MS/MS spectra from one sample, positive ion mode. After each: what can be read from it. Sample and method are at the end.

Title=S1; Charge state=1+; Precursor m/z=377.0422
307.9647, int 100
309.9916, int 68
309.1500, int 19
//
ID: Likely inorganic or metal-containing ion. A better scan would help confirm this. Estimated probability 0.78. RT 55.3 min. Energy setting: 35.

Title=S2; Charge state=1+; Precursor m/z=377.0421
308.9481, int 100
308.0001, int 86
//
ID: Likely inorganic or metal-containing ion. A better scan would help confirm this. Estimated probability 0.78. RT 55.3 min. Energy setting: 35.

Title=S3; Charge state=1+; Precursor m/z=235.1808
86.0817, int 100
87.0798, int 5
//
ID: Tentative composition C14H23N2O+. Much of the strong signal is not assigned to this ion. RT 55.3 min. Energy setting: 35.

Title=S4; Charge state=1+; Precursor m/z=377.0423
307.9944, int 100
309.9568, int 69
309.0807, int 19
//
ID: Likely inorganic or metal-containing ion. A better scan would help confirm this. Estimated probability 0.78. RT 55.3 min. Energy setting: 35.

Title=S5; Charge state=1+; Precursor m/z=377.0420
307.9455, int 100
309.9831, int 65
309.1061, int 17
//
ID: Likely inorganic or metal-containing ion. A better scan would help confirm this. Estimated probability 0.78. RT 55.3 min. Energy setting: 35.

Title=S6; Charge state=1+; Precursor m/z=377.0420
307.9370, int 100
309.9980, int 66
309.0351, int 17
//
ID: Likely inorganic or metal-containing ion. A better scan would help confirm this. Estimated probability 0.78. RT 55.4 min. Energy setting: 35.

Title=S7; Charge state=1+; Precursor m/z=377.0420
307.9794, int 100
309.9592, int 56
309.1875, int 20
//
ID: Likely inorganic or metal-containing ion. A better scan would help confirm this. Estimated probability 0.78. RT 55.4 min. Energy setting: 35.

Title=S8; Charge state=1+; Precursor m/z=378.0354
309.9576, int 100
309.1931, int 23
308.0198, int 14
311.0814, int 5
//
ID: Likely inorganic or metal-containing ion. A better scan would help confirm this. Estimated probability 0.78. RT 55.4 min. Energy setting: 35.

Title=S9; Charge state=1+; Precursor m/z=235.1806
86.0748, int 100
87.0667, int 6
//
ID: Tentative composition C14H23N2O+. Much of the strong signal is not assigned to this ion. RT 55.4 min. Energy setting: 35.

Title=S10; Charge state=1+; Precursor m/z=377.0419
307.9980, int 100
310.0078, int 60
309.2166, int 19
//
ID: Likely inorganic or metal-containing ion. A better scan would help confirm this. Estimated probability 0.78. RT 55.4 min. Energy setting: 35.

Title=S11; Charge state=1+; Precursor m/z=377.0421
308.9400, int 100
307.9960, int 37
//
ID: Likely inorganic or metal-containing ion. A better scan would help confirm this. Estimated probability 0.78. RT 55.5 min. Energy setting: 35.

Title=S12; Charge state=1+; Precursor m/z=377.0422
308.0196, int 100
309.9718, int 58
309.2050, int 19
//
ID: Likely inorganic or metal-containing ion. A better scan would help confirm this. Estimated probability 0.78. RT 55.5 min. Energy setting: 35.

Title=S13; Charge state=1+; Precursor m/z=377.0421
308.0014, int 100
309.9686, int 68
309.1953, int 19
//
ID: Likely inorganic or metal-containing ion. A better scan would help confirm this. Estimated probability 0.78. RT 55.5 min. Energy setting: 35.

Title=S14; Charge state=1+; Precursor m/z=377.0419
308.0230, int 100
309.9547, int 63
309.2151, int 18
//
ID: Likely inorganic or metal-containing ion. A better scan would help confirm this. Estimated probability 0.78. RT 55.6 min. Energy setting: 35.

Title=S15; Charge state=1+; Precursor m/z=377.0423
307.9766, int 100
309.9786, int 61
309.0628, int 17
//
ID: Likely inorganic or metal-containing ion. A better scan would help confirm this. Estimated probability 0.78. RT 55.6 min. Energy setting: 35.

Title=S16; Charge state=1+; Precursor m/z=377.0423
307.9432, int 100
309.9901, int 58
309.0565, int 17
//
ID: Likely inorganic or metal-containing ion. A better scan would help confirm this. Estimated probability 0.78. RT 55.6 min. Energy setting: 35.

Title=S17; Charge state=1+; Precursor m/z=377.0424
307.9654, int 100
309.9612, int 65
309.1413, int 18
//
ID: Likely inorganic or metal-containing ion. Estimated probability 0.80. RT 55.6 min. Energy setting: 35.

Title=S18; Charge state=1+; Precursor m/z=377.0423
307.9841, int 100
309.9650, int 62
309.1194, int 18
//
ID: Likely inorganic or metal-containing ion. A better scan would help confirm this. Estimated probability 0.78. RT 55.7 min. Energy setting: 35.

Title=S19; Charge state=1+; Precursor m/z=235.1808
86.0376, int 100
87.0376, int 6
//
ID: Tentative composition C14H23N2O+. Much of the strong signal is not assigned to this ion. RT 55.7 min. Energy setting: 35.

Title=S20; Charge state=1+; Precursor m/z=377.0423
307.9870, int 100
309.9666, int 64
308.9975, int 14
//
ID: Likely inorganic or metal-containing ion. A better scan would help confirm this. Estimated probability 0.78. RT 55.7 min. Energy setting: 35.

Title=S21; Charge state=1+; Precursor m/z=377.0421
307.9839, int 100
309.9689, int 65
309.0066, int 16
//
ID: Likely inorganic or metal-containing ion. A better scan would help confirm this. Estimated probability 0.78. RT 55.7 min. Energy setting: 35.

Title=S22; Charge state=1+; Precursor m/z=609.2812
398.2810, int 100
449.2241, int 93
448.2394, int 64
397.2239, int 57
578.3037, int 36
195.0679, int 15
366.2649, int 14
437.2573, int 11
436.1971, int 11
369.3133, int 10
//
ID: Tentative composition C33H41N2O9+. A better scan would help confirm this. Estimated probability 0.83. RT 55.7 min. Energy setting: 35.
Peak assignments: 436.1971 C22H30NO8+

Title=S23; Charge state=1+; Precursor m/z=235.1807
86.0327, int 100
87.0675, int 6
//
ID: Tentative composition C14H23N2O+. Much of the strong signal is not assigned to this ion. RT 55.8 min. Energy setting: 35.

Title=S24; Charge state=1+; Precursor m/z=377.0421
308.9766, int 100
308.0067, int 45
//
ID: Likely inorganic or metal-containing ion. A better scan would help confirm this. Estimated probability 0.78. RT 55.8 min. Energy setting: 35.

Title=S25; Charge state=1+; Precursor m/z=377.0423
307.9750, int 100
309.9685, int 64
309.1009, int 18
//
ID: Likely inorganic or metal-containing ion. A better scan would help confirm this. Estimated probability 0.78. RT 55.8 min. Energy setting: 35.

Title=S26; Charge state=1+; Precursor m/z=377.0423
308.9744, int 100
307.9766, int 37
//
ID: Likely inorganic or metal-containing ion. A better scan would help confirm this. Estimated probability 0.78. RT 55.9 min. Energy setting: 35.

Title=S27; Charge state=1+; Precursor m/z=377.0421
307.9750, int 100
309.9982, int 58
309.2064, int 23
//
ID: Likely inorganic or metal-containing ion. A better scan would help confirm this. Estimated probability 0.78. RT 55.9 min. Energy setting: 35.

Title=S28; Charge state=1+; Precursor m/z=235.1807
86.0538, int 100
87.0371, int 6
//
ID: Tentative composition C14H23N2O+. Much of the strong signal is not assigned to this ion. RT 55.9 min. Energy setting: 35.

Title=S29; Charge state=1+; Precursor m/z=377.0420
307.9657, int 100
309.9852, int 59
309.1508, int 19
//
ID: Likely inorganic or metal-containing ion. A better scan would help confirm this. Estimated probability 0.78. RT 55.9 min. Energy setting: 35.

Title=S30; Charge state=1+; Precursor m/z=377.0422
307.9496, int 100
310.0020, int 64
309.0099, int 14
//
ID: Likely inorganic or metal-containing ion. A better scan would help confirm this. Estimated probability 0.78. RT 55.9 min. Energy setting: 35.

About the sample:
Listed for the study as a whole: Jatropha curcas, blank sample
Instrument: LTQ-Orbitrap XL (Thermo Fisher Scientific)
Sample: dev stage: stage 4; isolate: KDRI2022_SE15_JC0004; organism: Jatropha curcas; tissue: fruit
Project: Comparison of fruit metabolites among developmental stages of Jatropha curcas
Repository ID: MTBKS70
